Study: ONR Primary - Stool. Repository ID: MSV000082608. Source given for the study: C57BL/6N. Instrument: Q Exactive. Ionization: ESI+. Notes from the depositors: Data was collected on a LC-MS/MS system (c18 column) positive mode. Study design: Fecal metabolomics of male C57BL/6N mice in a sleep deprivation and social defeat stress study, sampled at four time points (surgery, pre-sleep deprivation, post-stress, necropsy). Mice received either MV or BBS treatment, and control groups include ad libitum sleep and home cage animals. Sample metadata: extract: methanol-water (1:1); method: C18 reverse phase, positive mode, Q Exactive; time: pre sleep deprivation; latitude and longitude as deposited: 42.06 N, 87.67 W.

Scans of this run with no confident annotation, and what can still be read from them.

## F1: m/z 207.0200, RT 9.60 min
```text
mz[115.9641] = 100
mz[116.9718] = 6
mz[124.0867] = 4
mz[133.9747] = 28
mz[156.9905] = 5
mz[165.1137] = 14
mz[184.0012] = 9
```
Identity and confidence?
Likely inorganic or metal-containing ion. This scan alone may not settle the call.

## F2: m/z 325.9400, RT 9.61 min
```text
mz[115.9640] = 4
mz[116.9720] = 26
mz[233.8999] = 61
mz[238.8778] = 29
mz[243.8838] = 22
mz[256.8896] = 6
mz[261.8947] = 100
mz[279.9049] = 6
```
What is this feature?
Likely inorganic or metal-containing ion.

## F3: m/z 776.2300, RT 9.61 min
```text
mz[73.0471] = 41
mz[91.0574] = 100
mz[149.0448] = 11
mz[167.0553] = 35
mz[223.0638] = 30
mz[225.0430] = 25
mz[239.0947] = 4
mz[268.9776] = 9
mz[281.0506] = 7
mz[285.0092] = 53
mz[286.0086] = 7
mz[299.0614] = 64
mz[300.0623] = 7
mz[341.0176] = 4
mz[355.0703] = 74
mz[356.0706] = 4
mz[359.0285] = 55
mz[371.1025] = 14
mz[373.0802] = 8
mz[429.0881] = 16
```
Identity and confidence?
Likely siloxane background ion.

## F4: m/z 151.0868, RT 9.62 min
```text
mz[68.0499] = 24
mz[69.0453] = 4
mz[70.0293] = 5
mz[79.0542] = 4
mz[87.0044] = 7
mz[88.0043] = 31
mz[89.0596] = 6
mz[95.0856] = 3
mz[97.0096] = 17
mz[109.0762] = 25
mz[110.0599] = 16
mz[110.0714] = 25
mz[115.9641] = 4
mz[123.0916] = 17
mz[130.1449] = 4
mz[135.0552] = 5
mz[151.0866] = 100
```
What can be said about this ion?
Best ion formula, uncertain: C8H11N2O+.
Peak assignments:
151.0866 C8H11N2O+ (precursor)
135.0552 C7H7N2O+
123.0916 C7H11N2+
110.0599 C6H8NO+
109.0762 C6H9N2+
95.0856 C7H11+
79.0542 C6H7+
70.0293 C3H4NO+
69.0453 C3H5N2+
68.0499 C4H6N+

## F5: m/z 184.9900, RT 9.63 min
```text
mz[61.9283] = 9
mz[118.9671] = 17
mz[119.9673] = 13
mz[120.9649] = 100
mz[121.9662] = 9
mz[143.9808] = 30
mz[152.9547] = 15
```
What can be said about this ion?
Likely inorganic or metal-containing ion.

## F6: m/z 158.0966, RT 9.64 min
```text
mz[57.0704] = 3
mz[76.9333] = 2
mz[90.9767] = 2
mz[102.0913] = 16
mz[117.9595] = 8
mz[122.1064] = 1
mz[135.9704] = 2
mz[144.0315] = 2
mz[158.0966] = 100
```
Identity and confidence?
Likely inorganic or metal-containing ion. This scan alone may not settle the call.

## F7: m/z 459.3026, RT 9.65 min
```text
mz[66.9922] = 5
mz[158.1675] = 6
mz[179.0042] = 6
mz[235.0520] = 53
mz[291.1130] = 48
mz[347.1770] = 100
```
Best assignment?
Ion C28H44O3P+, likely [M+H]+ of C28H43O3P; structure open. Class: Benzene and substituted derivatives.
Peak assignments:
347.1770 C20H28O3P+
235.0520 C12H12O3P+
Ranked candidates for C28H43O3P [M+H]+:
0.49 bis(2,4-ditert-butylphenyl) hydrogen phosphite, CC(C)(C)c1ccc(OP(O)Oc2ccc(C(C)(C)C)cc2C(C)(C)C)c(C(C)(C)C)c1
0.03 bis(3,5-ditert-butylphenyl) hydrogen phosphite, CC(C)(C)c1cc(OP(O)Oc2cc(C(C)(C)C)cc(C(C)(C)C)c2)cc(C(C)(C)C)c1
0.03 bis(3,4-ditert-butylphenyl) hydrogen phosphite, CC(C)(C)c1ccc(OP(O)Oc2ccc(C(C)(C)C)c(C(C)(C)C)c2)cc1C(C)(C)C
0.45 something else

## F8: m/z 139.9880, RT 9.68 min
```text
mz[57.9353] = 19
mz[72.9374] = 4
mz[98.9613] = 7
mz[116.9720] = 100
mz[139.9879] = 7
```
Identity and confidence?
Likely inorganic or metal-containing ion.

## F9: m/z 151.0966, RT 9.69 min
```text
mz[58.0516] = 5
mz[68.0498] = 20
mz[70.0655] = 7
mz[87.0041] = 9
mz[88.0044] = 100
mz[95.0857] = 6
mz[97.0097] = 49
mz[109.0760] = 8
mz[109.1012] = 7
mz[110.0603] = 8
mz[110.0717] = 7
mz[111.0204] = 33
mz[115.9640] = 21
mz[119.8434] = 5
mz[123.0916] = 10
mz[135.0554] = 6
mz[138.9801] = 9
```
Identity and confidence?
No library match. No formula scored well.

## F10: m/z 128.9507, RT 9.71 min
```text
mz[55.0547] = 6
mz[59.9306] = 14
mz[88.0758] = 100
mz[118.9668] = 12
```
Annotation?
Likely inorganic or metal-containing ion. This scan alone may not settle the call.

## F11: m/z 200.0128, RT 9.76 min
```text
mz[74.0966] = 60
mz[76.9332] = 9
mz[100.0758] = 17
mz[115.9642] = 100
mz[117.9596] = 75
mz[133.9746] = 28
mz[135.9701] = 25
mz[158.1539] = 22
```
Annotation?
Likely inorganic or metal-containing ion.

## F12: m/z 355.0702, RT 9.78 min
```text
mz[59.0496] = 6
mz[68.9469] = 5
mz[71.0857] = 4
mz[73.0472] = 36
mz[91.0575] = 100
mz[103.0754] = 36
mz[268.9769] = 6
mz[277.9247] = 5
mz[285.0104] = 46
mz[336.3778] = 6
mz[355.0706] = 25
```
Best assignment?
Likely siloxane background ion.

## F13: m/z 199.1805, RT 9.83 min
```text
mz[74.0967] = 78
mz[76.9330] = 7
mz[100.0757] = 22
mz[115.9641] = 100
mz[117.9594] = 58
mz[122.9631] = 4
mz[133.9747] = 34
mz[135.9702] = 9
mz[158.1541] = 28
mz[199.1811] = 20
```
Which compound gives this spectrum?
Ion C11H23N2O+, likely [M+H]+ of C11H22N2O; structure open. Some main peaks are unassigned, so the spectrum may be mixed.

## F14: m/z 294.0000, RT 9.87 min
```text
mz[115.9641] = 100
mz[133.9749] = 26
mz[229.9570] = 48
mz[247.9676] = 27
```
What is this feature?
Likely inorganic or metal-containing ion.

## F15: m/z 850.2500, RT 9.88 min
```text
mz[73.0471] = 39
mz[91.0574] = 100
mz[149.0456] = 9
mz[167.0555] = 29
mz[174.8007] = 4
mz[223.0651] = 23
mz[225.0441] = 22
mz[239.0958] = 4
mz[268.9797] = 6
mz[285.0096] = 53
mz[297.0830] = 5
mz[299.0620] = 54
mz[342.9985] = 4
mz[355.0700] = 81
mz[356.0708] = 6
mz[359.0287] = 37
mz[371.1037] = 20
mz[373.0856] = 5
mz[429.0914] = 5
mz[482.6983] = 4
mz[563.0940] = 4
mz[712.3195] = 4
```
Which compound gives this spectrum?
Likely siloxane background ion.

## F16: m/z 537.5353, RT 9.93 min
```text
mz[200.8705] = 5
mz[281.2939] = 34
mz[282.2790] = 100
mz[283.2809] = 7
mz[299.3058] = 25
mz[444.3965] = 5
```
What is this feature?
Tentatively N-[2-(hexadecanoylamino)ethyl]hexadecanamide, CCCCCCCCCCCCCCCC(=O)NCCNC(=O)CCCCCCCCCCCCCCC or a related isomer (C34H68N2O2, [M+H]+). Class: Fatty Acyls.
Peak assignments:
299.3058 C18H39N2O+
282.2790 C18H36NO+
281.2939 C18H37N2+
Ranked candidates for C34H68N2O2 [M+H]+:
0.68 N-[2-(hexadecanoylamino)ethyl]hexadecanamide, CCCCCCCCCCCCCCCC(=O)NCCNC(=O)CCCCCCCCCCCCCCC
0.32 something else

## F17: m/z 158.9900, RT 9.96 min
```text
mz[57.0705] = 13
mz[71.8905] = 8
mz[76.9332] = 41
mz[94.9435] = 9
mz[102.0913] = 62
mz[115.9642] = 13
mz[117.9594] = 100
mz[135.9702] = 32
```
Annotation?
Likely inorganic or metal-containing ion.

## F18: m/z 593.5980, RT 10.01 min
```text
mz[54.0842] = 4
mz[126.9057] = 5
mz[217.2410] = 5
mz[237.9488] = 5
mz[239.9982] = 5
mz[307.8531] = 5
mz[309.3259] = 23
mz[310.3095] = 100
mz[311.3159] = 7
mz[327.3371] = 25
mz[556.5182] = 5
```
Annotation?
Likely CCCCCCCCCCCCCCCCCC(=O)NCCNC(=O)CCCCCCCCCCCCCCCCC or a close isomer (C38H76N2O2, [M+H]+). Class: Fatty Acyls.
Peak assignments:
327.3371 C20H43N2O+
310.3095 C20H40NO+
309.3259 C20H41N2+
Ranked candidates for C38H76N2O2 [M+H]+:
0.74 CCCCCCCCCCCCCCCCCC(=O)NCCNC(=O)CCCCCCCCCCCCCCCCC
0.26 something else

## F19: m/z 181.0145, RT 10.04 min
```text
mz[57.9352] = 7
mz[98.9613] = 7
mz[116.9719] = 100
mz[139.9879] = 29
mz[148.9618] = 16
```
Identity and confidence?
Likely inorganic or metal-containing ion.

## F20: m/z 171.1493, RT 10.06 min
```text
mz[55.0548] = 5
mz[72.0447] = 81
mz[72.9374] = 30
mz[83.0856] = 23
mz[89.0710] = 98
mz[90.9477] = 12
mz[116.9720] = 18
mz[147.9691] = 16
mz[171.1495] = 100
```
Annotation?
Tentatively 3-Cyclohexyl-1,1-dimethylurea, CN(C)C(=O)NC1CCCCC1 (C9H18N2O, [M+H]+).
Peak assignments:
171.1495 C9H19N2O+ (precursor)
89.0710 C3H9N2O+
83.0856 C6H11+
72.0447 C3H6NO+
55.0548 C4H7+
Ranked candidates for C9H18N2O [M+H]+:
0.59 3-Cyclohexyl-1,1-dimethylurea, CN(C)C(=O)NC1CCCCC1
0.41 something else

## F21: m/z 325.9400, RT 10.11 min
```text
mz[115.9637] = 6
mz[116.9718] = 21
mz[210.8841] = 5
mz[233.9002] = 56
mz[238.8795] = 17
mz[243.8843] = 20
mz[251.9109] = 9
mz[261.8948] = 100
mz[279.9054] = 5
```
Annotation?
Likely inorganic or metal-containing ion.

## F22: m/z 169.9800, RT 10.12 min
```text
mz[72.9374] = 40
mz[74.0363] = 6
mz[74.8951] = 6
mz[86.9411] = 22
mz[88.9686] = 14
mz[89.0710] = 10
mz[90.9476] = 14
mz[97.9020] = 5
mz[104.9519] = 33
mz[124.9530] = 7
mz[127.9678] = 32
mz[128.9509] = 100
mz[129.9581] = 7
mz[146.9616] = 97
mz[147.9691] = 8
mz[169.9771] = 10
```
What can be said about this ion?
Likely inorganic or metal-containing ion.
